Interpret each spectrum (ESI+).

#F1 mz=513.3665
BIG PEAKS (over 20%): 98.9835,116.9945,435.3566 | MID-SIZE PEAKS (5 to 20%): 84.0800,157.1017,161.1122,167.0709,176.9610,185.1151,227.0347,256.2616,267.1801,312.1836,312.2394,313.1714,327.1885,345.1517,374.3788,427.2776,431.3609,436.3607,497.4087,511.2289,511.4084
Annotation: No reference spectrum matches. No confident formula. Small ions: 167.0709 C9H11O3+, 157.1017 C12H13+, 84.0800 C5H10N+. Retention time: 9.2 min.

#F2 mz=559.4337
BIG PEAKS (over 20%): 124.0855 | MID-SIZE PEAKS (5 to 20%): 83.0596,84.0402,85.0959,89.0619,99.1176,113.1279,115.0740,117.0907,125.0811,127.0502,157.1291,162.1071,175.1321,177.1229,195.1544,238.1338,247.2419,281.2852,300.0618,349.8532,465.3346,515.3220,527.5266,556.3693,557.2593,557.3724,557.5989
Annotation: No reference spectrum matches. No confident formula. Small ions: 125.0811 C5H9N4+, 99.1176 C7H15+, 83.0596 C4H7N2+. Retention time: 9.2 min.

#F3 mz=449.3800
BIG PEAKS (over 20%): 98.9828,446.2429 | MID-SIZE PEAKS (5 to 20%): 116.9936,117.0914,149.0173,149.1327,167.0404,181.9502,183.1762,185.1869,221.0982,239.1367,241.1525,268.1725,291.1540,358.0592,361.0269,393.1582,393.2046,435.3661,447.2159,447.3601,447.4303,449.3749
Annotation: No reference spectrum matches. No confident formula. Small ions: 149.1327 C11H17+, 117.0914 C6H13O2+. Retention time: 9.3 min.

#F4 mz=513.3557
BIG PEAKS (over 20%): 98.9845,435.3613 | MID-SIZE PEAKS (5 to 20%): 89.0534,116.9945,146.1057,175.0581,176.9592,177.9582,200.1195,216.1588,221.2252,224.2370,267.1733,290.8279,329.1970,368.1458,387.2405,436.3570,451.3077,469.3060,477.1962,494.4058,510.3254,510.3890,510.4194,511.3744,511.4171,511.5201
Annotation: Tentatively the lipid LPG O-19:0 (C25H53O8P, [M+H]+). Retention time: 9.3 min.
Peak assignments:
98.9845: H4O4P+
221.2252: C16H29+
267.1733: C19H23O+
435.3613: C24H52O4P+ (CH2O4 lost)

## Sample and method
Organism: Homo sapiens
MS platform: maXis
Study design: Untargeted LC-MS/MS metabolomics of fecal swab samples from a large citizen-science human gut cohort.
Material: feces
Clinical group: healthy
Extract: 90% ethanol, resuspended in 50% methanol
Dataset: AmericanGut3K dataset
